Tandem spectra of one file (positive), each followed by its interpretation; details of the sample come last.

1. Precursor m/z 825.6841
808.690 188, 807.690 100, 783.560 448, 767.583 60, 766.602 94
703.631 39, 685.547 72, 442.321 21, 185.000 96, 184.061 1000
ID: Ion formula C48H94N2O6P+; adduct and structure open. This scan alone may not settle the call. tR 22.6 min.

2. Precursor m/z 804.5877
786.623 173, 420.938 31, 420.311 1000 C25H42NO4+, 385.284 316, 322.357 26
184.071 92
ID: Ion formula C47H83NO7P+; adduct and structure open. Class: Glycerophospholipids. This scan alone may not settle the call. Estimated probability 0.96. tR 22.6 min.

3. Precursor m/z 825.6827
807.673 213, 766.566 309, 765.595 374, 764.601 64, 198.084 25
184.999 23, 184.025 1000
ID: Ion formula C48H94N2O6P+; adduct and structure open. This scan alone may not settle the call. tR 22.7 min.

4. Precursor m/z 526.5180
526.519 1000 precursor, 298.310 51 C19H40NO+, 288.290 16 C17H38NO2+, 284.267 8, 283.263 270 C18H35O2+
271.283 10, 270.279 332 C17H36NO+, 255.232 41 C16H31O2+
ID: Ion formula C33H68NO3+; adduct and structure open. This scan alone may not settle the call. Estimated probability 0.97. tR 22.7 min.

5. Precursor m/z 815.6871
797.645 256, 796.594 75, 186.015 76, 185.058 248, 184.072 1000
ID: Ion formula probably C47H94N2O6P+. The selected precursor is its M+2 isotope peak. tR 23.1 min.

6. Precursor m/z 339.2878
339.289 1000 precursor, 265.252 77 C18H33O+ (C3H6O2 lost), 247.242 65 C18H31+ (C3H8O3 lost), 205.195 8 C15H25+, 195.174 8
191.179 14 C14H23+, 181.159 10 C12H21O+, 177.164 20 C13H21+, 167.143 11 C11H19O+, 165.164 21 C12H21+
163.148 41 C12H19+, 153.127 25 C10H17O+, 151.148 21 C11H19+, 149.132 92 C11H17+, 139.112 38 C9H15O+
137.132 19 C10H17+, 135.117 171 C10H15+, 127.112 5, 125.132 9 C9H17+, 125.096 32 C8H13O+
123.117 54 C9H15+, 121.101 176 C9H13+, 113.096 7, 111.117 69 C8H15+, 111.080 31 C7H11O+
109.101 138 C8H13+, 107.085 55 C8H11+, 99.080 10 C6H11O+, 97.101 149 C7H13+, 97.065 28 C6H9O+
95.085 197 C7H11+, 93.070 50 C7H9+
ID: Likely formula C21H40O4 ([M+H-H2O]+, ion C21H39O3+). Estimated probability 0.84. tR 23.2 min.

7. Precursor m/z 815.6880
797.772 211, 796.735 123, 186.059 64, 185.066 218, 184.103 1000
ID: Ion formula probably C47H94N2O6P+. The selected precursor is its M+2 isotope peak. tR 23.2 min.

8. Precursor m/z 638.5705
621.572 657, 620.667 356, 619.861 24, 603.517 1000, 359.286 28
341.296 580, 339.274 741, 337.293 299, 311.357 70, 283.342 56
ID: Ion formula probably C39H76NO5+. This scan alone may not settle the call. tR 23.3 min.

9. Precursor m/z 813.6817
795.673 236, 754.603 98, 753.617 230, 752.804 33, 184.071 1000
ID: Ion formula C47H94N2O6P+; adduct and structure open. Some main peaks are unassigned, so the spectrum may be mixed. tR 23.4 min.

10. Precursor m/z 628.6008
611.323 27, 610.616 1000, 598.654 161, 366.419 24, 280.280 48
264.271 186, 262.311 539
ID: Ion formula C42H78NO2+; adduct and structure open. This scan alone may not settle the call. Some main peaks are unassigned, so the spectrum may be mixed. tR 23.5 min.

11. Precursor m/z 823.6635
823.668 33 precursor, 765.597 184, 764.594 441 C43H84NNaO6P+ (C3H9N lost), 641.604 376, 640.601 1000
618.619 24, 600.608 26, 146.982 146 C2H5NaO4P+
ID: Likely formula C46H93N2O6P ([M+Na]+, ion C46H93N2NaO6P+). Class: Sphingolipids. Estimated probability 0.89. tR 23.5 min.

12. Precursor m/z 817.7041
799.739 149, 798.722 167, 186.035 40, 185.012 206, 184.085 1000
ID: Ion formula probably C47H96N2O6P+. The selected precursor is its M+2 isotope peak. Estimated probability 0.74. tR 24.0 min.

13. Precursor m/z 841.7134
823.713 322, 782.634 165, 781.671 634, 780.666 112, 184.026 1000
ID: Ion formula probably C49H98N2O6P+. This scan alone may not settle the call. tR 24.1 min.

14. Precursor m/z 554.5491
554.550 1000 precursor, 372.346 11, 311.294 351 C20H39O2+, 298.310 69 C19H40NO+, 288.289 12
283.263 71 C18H35O2+, 270.279 331 C17H36NO+
ID: Ion formula probably C35H72NO3+. This scan alone may not settle the call. Estimated probability 0.89. tR 24.1 min.

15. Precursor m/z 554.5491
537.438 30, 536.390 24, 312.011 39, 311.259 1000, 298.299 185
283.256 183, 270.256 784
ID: Ion formula probably C35H72NO3+. tR 24.2 min.

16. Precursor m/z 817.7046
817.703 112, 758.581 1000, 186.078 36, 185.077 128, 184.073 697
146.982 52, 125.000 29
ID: Ion formula probably C47H96N2O6P+. The selected precursor is its M+2 isotope peak. tR 24.2 min.

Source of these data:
Sample origin: Homo sapiens
Material: plasma
Extract: modified Folch chloroform/methanol
Method: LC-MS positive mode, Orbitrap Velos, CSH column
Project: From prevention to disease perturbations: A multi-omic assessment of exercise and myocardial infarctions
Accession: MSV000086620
